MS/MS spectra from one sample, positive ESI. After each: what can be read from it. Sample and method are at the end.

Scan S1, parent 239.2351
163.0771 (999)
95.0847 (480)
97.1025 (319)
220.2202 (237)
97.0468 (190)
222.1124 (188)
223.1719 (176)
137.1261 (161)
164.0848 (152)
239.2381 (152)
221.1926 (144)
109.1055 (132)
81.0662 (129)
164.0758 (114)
Best ion formula, uncertain: C16H31O+. May be an in-source fragment. Some main peaks are unassigned, so the spectrum may be mixed. tR 7.2 min.

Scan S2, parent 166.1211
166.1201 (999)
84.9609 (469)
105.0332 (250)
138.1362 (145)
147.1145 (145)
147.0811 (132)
Best ion formula, uncertain: C8H17NNaO+. Another ion of the same compound would help confirm this. tR 3.8 min.

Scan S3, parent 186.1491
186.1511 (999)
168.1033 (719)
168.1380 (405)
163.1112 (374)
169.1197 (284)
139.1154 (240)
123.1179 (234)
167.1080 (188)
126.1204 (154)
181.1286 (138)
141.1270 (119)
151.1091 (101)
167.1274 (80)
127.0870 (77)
Best ion formula, uncertain: C10H20NO2+. tR 3.8 min.

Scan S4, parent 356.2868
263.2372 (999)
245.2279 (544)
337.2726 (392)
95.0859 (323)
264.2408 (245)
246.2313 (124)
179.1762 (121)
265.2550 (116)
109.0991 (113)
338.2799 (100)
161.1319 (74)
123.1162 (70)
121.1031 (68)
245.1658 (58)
Probably MG 18:2, C21H38O4, as [M+H]+. What was isolated is the M+1 isotope of that ion. (p = 0.87). tR 5.8 min.

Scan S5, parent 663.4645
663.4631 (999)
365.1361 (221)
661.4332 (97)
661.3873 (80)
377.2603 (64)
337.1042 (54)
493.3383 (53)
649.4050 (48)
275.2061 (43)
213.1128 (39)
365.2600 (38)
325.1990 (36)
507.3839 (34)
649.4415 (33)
Best ion formula, uncertain: C33H68NaO11+. Another ion of the same compound would help confirm this. tR 6.8 min.

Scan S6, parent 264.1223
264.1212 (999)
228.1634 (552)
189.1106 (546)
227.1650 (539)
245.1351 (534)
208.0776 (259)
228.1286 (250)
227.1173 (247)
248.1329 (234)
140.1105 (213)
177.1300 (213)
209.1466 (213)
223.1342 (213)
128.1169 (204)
Best ion formula, uncertain: C12H19NNaO4+. Another ion of the same compound would help confirm this. Some main peaks are unassigned, so the spectrum may be mixed. tR 2.9 min.

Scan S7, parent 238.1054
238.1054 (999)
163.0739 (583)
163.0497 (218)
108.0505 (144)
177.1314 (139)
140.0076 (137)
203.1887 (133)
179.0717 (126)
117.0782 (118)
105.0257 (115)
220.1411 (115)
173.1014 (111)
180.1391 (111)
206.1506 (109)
Best ion formula, uncertain: C10H17NNaO4+. Another ion of the same compound would help confirm this. tR 3.1 min.

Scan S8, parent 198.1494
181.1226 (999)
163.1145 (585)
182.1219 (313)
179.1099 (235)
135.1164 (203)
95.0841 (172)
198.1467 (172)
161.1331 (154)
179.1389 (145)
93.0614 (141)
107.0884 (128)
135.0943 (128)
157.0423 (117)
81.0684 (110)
Best ion formula, uncertain: C11H20NO2+. tR 4.1 min.

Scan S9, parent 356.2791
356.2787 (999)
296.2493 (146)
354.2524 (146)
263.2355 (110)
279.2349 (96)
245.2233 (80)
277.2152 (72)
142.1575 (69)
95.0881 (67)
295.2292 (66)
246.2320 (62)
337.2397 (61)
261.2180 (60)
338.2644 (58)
Best ion formula, uncertain: C20H38NO4+. The call may need more than this one scan. tR 5.6 min.

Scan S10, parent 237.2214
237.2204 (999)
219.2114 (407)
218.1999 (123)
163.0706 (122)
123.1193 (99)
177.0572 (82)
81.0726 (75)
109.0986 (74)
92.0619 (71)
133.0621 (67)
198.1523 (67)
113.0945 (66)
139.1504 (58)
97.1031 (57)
Ion formula C16H29O+; adduct and structure open. tR 5.8 min.

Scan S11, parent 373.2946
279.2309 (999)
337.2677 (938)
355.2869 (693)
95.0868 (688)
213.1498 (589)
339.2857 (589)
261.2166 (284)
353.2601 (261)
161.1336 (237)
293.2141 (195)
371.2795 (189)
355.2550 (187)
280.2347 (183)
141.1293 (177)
Best ion formula, uncertain: C21H41O5+. Some main peaks are unassigned, so the spectrum may be mixed. tR 5.8 min.

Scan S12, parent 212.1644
149.0610 (999)
177.1275 (842) "C12H17O+ loss of H2O + NH3"
195.1360 (755) "C12H19O2+ loss of NH3"
149.1328 (290) "C11H17+ loss of CH5NO2"
105.0368 (251)
107.0857 (203) "C8H11+"
97.1040 (156)
150.0633 (144)
125.9885 (135)
178.1234 (130) "C11H16NO+ loss of CH6O"
97.0685 (129)
159.1261 (117)
99.0456 (104) "C5H7O2+"
95.0854 (100) "C7H11+"
Best ion formula, uncertain: C12H22NO2+. (p = 0.85). tR 4.5 min.
Ranked candidates for C12H18O2 [M+NH4]+: Sedanolide, CCCCC1OC(=O)C2=CCCCC21 (30%) | none of these (70%)

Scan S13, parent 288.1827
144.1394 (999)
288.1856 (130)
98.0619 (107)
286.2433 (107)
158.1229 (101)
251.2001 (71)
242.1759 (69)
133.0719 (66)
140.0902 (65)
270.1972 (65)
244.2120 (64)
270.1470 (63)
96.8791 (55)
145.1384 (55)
Small ions: 98.0619 C5H8NO+. Ranked ion formulas (unconfirmed): C14H26NO5+ (44% of fragment height). tR 3.8 min.

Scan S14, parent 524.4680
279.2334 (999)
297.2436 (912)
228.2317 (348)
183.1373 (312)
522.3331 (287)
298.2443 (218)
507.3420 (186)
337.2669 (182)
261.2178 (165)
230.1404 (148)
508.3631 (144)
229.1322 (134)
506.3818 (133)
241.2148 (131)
Ranked ion formulas (unconfirmed): C32H62NO4+ (56% of fragment height). tR 6.4 min.

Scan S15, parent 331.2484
295.2281 (999) "C18H31O3+ loss of 2 H2O"
277.2173 (791) "C18H29O2+ loss of 3 H2O"
149.0598 (635) "C9H9O2+"
189.1136 (625) "C9H17O4+"
279.2292 (403)
278.2145 (336)
125.0942 (310)
294.2083 (260)
313.2314 (256)
314.2427 (218)
173.1151 (197)
293.2165 (187)
97.0990 (186)
296.2335 (177)
Best ion formula, uncertain: C18H35O5+. Another ion of the same compound would help confirm this. (p = 0.86). tR 5.0 min.

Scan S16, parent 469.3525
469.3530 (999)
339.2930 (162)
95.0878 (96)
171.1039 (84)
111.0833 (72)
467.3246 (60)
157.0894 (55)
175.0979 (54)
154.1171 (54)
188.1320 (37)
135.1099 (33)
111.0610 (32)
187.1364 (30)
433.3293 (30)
Losses from the precursor: 2 H2O to 433.3293. tR 7.6 min.

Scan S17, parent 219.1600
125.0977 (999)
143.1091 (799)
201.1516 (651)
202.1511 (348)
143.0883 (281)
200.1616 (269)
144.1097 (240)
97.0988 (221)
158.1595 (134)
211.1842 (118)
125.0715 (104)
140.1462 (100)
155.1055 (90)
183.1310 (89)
Losses from the precursor: H2O to 201.1516. tR 3.2 min.

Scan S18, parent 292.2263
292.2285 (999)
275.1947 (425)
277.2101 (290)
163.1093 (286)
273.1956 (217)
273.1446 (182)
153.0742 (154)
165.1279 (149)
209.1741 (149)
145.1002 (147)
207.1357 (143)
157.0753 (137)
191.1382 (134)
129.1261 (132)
Best ion formula, uncertain: C18H30NO2+. tR 5.3 min.

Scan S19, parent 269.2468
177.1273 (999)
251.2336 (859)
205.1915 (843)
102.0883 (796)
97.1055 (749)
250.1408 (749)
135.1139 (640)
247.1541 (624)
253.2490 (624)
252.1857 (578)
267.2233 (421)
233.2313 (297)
Best ion formula, uncertain: C17H33O2+. Some main peaks are unassigned, so the spectrum may be mixed. tR 7.6 min.

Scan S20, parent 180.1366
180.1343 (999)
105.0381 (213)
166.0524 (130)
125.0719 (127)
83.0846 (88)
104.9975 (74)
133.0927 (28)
Best ion formula, uncertain: C9H19NNaO+. Another ion of the same compound would help confirm this. tR 4.3 min.

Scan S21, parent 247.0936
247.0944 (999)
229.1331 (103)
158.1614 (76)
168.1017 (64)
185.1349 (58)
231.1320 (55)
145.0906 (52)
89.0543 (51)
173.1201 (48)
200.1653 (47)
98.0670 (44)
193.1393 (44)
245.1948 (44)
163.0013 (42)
Best ion formula, uncertain: C14H15O4+. May be an in-source fragment. tR 3.9 min.

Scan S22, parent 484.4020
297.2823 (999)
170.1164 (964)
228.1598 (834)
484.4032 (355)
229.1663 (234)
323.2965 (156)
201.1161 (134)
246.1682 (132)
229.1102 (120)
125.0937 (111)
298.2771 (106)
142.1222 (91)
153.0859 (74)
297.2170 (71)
Ranked ion formulas (unconfirmed): C28H54NO5+ (77% of fragment height). tR 8.2 min.

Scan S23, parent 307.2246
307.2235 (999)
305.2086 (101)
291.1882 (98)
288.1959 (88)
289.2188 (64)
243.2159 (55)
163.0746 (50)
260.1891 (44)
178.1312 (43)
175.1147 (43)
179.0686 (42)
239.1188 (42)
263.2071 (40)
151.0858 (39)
Best ion formula, uncertain: C19H31O3+. tR 5.9 min.

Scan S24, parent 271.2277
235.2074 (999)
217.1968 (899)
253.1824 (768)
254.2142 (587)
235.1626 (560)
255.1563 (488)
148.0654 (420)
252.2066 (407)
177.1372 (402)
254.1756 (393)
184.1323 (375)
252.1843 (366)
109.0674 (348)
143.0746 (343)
Best ion formula, uncertain: C16H31O3+. Another ion of the same compound would help confirm this. Some main peaks are unassigned, so the spectrum may be mixed. tR 4.4 min.

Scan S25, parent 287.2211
251.2007 (999) "C16H27O2+ loss of 2 H2O"
233.1906 (269) "C16H25O+ loss of 3 H2O"
269.2125 (238) "C16H29O3+ loss of H2O"
173.1158 (223) "C9H17O3+"
269.1972 (195)
95.0861 (152) "C7H11+"
179.1452 (151)
181.1229 (126)
267.1965 (123)
141.0913 (114) "C8H13O2+"
93.0699 (112) "C7H9+"
271.1558 (108)
175.0935 (98)
268.1768 (98)
Best ion formula, uncertain: C16H31O4+. (p = 0.89). tR 5.0 min.

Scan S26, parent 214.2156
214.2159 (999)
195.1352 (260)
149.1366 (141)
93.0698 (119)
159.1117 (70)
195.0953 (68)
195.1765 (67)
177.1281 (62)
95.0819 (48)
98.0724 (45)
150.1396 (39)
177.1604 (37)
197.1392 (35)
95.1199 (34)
Not annotated. tR 6.0 min.

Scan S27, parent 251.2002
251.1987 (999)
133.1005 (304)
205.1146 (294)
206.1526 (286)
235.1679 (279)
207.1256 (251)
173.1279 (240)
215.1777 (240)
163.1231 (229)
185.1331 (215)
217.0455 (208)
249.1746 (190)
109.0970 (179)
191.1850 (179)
Ion formula C16H27O2+; adduct and structure open. Some main peaks are unassigned, so the spectrum may be mixed. tR 4.7 min.

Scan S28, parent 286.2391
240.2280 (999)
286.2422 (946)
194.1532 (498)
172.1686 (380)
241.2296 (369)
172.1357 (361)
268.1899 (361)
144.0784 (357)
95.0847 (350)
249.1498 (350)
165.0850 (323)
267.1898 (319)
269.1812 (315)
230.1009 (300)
Unknown. tR 4.3 min.

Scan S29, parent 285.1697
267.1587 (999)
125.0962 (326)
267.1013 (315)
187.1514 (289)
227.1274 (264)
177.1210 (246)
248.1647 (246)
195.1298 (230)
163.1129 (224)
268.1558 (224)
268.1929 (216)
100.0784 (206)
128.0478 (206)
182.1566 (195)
Tentatively Dihydroartemisinin, CC1CCC2C(C)C(O)OC3OC4(C)CCC1C32OO4 (C15H24O5, [M+H]+). Some main peaks are unassigned, so the spectrum may be mixed. tR 4.0 min.

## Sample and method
Species: Homo sapiens
Acquired on: maXis
Preparation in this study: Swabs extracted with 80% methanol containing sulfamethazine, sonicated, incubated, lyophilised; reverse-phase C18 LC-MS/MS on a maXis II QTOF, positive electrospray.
Sample: extract: 80% methanol; material: skin swab; clinical group: deceased; method: reverse phase C18, positive ESI, maXis II; treatment: decomposition of donor body outdoors
Title: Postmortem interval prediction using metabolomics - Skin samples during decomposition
